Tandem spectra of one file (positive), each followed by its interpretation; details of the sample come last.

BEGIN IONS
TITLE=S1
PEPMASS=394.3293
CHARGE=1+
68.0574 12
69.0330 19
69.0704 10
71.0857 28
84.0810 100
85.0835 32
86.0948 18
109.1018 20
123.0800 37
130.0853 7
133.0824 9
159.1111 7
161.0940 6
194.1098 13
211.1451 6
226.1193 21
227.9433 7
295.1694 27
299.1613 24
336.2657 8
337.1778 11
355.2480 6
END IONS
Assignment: By mass alone: 109.1018 C8H13+, 84.0810 C5H10N+, 71.0857 C5H11+, 69.0704 C5H9+. Often a marker: 84.0810 (lysine or pipecolate immonium); isomers are possible. No confident formula. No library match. Elutes at 2.8 min.

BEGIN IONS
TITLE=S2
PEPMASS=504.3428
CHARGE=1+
57.0692 12 C4H9+
58.0435 7
71.0724 22
81.0713 7
84.0800 8 C5H10N+
85.1010 5 C6H13+
86.0964 33 C5H12N+
87.0988 12
89.0592 12
99.1174 10 C7H15+
104.1065 100 C5H14NO+
120.9656 4
121.1022 12
127.0397 5 C6H7O3+
132.1004 4
146.9812 6 C2H5NaO4P+
152.9779 7
173.1305 14
182.0777 6
192.9336 8
383.0590 6
445.2643 21
446.2682 8
END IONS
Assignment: Tentatively the lipid LPC O-16:0 (C24H52NO6P, [M+Na]+). Confidence 0.53. Elutes at 2.8 min.

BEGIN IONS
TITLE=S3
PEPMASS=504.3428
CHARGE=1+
56.0498 26 C3H6N+
57.0320 5
58.0659 7 C3H8N+
60.0809 12 C3H10N+
61.0831 8
69.0712 8
71.0724 29
85.1002 8 C6H13+
86.0967 35 C5H12N+
87.1005 11
91.0524 5
98.0982 9
103.0377 11
104.1064 100 C5H14NO+
124.9999 27
176.1065 7 C11H14NO+
403.7392 5
END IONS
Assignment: C24H52NNaO6P+; most likely C24H52NO6P as [M+Na]+. No structure assigned. Class: Glycerophospholipids. Confidence 0.77. Elutes at 2.8 min.

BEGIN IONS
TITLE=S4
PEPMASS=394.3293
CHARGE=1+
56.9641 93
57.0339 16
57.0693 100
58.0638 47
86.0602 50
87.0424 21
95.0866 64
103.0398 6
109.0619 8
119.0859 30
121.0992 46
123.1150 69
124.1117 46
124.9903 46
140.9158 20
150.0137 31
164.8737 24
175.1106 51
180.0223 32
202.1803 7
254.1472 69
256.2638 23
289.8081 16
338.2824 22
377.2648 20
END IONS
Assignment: By mass alone: 124.1117 C8H14N+, 119.0859 C9H11+, 103.0398 C4H7O3+, 86.0602 C4H8NO+, 57.0693 C4H9+, 57.0339 C3H5O+. No confident formula. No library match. Elutes at 2.8 min.

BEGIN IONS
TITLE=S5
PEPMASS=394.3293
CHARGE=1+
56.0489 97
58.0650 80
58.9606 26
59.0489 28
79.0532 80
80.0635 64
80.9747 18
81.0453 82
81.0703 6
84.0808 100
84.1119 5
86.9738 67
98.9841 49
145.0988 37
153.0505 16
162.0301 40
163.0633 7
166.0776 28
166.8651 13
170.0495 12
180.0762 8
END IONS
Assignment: By mass alone: 84.0808 C5H10N+, 81.0703 C6H9+, 81.0453 C4H5N2+, 59.0489 C3H7O+, 58.0650 C3H8N+, 56.0489 C3H6N+. Often a marker: 84.0808 (lysine or pipecolate immonium); isomers are possible. No confident formula. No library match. Elutes at 2.8 min.

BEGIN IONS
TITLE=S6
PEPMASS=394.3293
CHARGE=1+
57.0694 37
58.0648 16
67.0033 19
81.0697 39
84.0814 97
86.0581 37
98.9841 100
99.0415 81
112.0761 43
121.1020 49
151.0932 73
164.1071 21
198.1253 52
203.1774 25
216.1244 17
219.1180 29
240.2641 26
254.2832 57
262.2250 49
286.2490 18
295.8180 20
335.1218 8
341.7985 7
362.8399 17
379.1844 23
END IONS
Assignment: By mass alone: 164.1071 C10H14NO+, 121.1020 C9H13+, 112.0761 C6H10NO+, 84.0814 C5H10N+, 81.0697 C6H9+, 58.0648 C3H8N+, 57.0694 C4H9+. Often a marker: 84.0814 (lysine or pipecolate immonium); isomers are possible. No confident formula. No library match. Elutes at 2.8 min.

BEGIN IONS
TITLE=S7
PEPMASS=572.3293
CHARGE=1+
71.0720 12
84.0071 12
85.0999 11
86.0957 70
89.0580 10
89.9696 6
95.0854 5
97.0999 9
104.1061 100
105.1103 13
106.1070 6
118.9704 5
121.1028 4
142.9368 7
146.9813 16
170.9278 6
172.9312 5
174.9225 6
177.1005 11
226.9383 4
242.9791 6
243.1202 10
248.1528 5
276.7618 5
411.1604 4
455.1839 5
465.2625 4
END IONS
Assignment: By mass alone: 104.1061 C5H14NO+, 86.0957 C5H12N+, 84.0071 C3H2NO2+. Often a marker: 104.1061 (choline), 86.0957 (leucine or isoleucine immonium); isomers are possible. No confident formula. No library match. Elutes at 2.9 min.

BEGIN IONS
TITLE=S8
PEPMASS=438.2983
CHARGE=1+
55.0548 22 C4H7+
56.0495 90 C3H6N+
56.0571 45
56.9640 15
57.0337 41 C3H5O+
57.0703 50 C4H9+
58.0370 21
58.0653 13 C3H8N+
67.0544 21 C5H7+
69.0691 33 C5H9+
71.0860 13 C5H11+
74.0617 19
75.0450 11 C3H7O2+
81.0685 20
83.0838 20
84.0805 55 C5H10N+
84.9108 19
85.0816 34
85.0993 28
95.0853 28 C7H11+
98.0954 15 C6H12N+
98.9836 24 H4O4P+
99.0084 22 C4H3O3+
109.0635 17
134.9896 20
135.0271 18
136.0170 23
209.0098 20
266.2852 100 C18H36N+
267.2846 15
279.1783 26
282.0375 11
285.2946 13
353.0510 14
362.3135 22
380.3311 17
END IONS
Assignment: Tentative composition C21H45NO6P+. A better scan would help confirm this. Confidence 0.78. Elutes at 2.9 min.

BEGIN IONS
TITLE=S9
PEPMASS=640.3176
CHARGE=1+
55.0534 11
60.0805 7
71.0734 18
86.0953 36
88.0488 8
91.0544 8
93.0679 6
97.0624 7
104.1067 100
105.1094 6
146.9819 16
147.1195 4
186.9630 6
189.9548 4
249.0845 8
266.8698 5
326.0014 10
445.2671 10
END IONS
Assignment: By mass alone: 104.1067 C5H14NO+, 91.0544 C7H7+, 60.0805 C3H10N+, 55.0534 C4H7+. Often a marker: 104.1067 (choline); isomers are possible. No confident formula. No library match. Elutes at 2.9 min.

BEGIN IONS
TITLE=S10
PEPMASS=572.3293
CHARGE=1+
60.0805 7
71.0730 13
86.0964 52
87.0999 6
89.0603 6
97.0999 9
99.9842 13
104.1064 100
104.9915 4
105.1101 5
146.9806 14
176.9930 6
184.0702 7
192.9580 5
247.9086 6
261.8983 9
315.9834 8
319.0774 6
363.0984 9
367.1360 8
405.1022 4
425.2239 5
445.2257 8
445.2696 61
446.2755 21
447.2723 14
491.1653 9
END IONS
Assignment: By mass alone: 104.1064 C5H14NO+, 89.0603 C4H9O2+, 86.0964 C5H12N+, 60.0805 C3H10N+. Often a marker: 104.1064 (choline), 86.0964 (leucine or isoleucine immonium); isomers are possible. No confident formula. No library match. Elutes at 2.9 min.

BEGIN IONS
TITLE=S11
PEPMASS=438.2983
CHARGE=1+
55.0544 74 C4H7+
56.0488 21 C3H6N+
56.9650 14
57.0699 100 C4H9+
58.0653 54 C3H8N+
62.9795 8
67.0526 23
68.0492 31 C4H6N+
69.0582 13
69.0697 25 C5H9+
70.0639 24
71.0841 10
74.0584 23
75.0635 13
81.0685 28
82.0646 15 C5H8N+
83.0858 7 C6H11+
84.0450 15 C4H6NO+
84.0807 58 C5H10N+
95.0853 10 C7H11+
98.9850 49 H4O4P+
99.9884 14
108.0384 6
110.0622 12
119.0083 8
141.0688 23
155.0088 9
161.9612 11
181.1001 32 C14H13+
213.0550 9
218.1471 7
256.8398 13
257.8416 11
262.8670 11
263.0341 15
306.0345 13
END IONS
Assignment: Tentative composition C21H45NO6P+. A better scan would help confirm this. Confidence 0.78. Elutes at 2.9 min.

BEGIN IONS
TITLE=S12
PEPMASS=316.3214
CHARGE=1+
55.0542 11 C4H7+
56.0495 32 C3H6N+
57.0334 7 C3H5O+
57.0698 84 C4H9+
58.0660 9 C3H8N+
58.0727 8
67.0550 6 C5H7+
69.0691 24 C5H9+
71.0856 14 C5H11+
74.0604 100 C3H8NO+
75.0638 6
79.0538 27 C6H7+
93.0701 8 C7H9+
103.0536 8
105.0690 11
106.0371 7
107.0864 8 C8H11+
109.1011 14 C8H13+
110.1038 9
119.0821 5
121.0615 8
132.0512 4
149.0838 6
149.0962 5
163.1111 5
166.0741 4
169.1020 4
171.1159 8
175.1126 6
187.1474 6
201.1257 8
211.1484 4
213.1622 8
242.1626 7
END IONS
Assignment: C19H42NO2+; most likely C19H41NO2 as [M+H]+. No structure assigned. A better scan would help confirm this. Confidence 0.82. Elutes at 3.0 min.
Ranked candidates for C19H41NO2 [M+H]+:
0.31 1-O-hexadecyl-2-amino-glycerol, CCCCCCCCCCCCCCCCOCC(N)CO
0.69 none of these

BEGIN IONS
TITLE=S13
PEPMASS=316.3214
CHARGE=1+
55.0545 27 C4H7+
56.0497 65 C3H6N+
57.0699 100 C4H9+
67.0533 44 C5H7+
70.0275 8
74.0598 40 C3H8NO+
79.0550 11 C6H7+
81.0694 12 C6H9+
92.0590 12
93.0695 40 C7H9+
94.0722 14
96.0886 13
105.0672 20
109.0619 5
109.0987 12
115.0536 6
116.0549 14
119.0859 11
128.0638 24
129.0688 14
131.0861 11
141.0694 16
142.0736 5
154.0715 5
155.0864 14
185.0960 8
199.1094 12
END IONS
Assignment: Tentative composition C19H42NO2+. Confidence 0.60. Elutes at 3.0 min.
Ranked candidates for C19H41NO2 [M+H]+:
0.31 1-O-hexadecyl-2-amino-glycerol, CCCCCCCCCCCCCCCCOCC(N)CO
0.69 none of these

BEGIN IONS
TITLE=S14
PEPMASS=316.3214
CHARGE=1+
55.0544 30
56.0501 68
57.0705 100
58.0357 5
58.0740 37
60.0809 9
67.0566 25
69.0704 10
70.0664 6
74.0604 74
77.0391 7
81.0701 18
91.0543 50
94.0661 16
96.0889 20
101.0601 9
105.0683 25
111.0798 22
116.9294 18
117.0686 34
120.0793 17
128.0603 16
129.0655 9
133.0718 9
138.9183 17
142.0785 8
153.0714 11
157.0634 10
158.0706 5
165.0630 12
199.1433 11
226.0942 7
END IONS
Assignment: C19H42NO2+; most likely C19H41NO2 as [M+H]+. No structure assigned. Elutes at 3.0 min.

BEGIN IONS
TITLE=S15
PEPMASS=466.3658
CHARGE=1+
60.0442 2 C2H6NO+
71.0722 3
71.0831 4
83.0859 4 C6H11+
85.1016 3 C6H13+
89.0592 14
109.0049 2 C2H6O3P+
133.0856 7
150.0668 9
151.0684 2
168.0777 39 C5H15NO3P+
177.1146 2
187.1500 3
199.1229 3
257.2408 3
283.1757 7
313.0966 2
379.2245 3
392.3270 2 C21H47NO3P+ (C3H6O2 lost)
410.1560 2
448.3537 9 C24H51NO4P+ (H2O lost)
449.3527 3
451.3661 2
466.3650 100 precursor
END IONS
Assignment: C24H53NO5P+; most likely C24H52NO5P as [M+H]+. No structure assigned. A better scan would help confirm this. Confidence 0.74. Elutes at 3.0 min.
Ranked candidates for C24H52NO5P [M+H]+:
0.15 CCCCCCCCCCCCCCCCOCC(O)COP(=O)([O-])CC[N+](C)(C)C (in silico)
0.85 none of these

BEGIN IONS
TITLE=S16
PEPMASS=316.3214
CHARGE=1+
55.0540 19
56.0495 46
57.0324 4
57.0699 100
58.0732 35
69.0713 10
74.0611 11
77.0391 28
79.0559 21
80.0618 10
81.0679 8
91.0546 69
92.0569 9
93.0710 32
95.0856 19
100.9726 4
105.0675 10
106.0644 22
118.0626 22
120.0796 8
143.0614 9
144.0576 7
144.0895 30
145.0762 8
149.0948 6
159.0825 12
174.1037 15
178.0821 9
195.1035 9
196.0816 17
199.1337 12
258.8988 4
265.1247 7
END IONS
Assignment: Tentative composition C19H42NO2+. Elutes at 3.1 min.

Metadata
Species: Tunicata
MS platform: 6545 Q-TOF LC/MS
Preparation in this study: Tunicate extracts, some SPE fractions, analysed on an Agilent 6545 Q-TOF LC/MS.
Method: Agilent 6545 Q-TOF LC/MS
Material: tunicate
Dataset: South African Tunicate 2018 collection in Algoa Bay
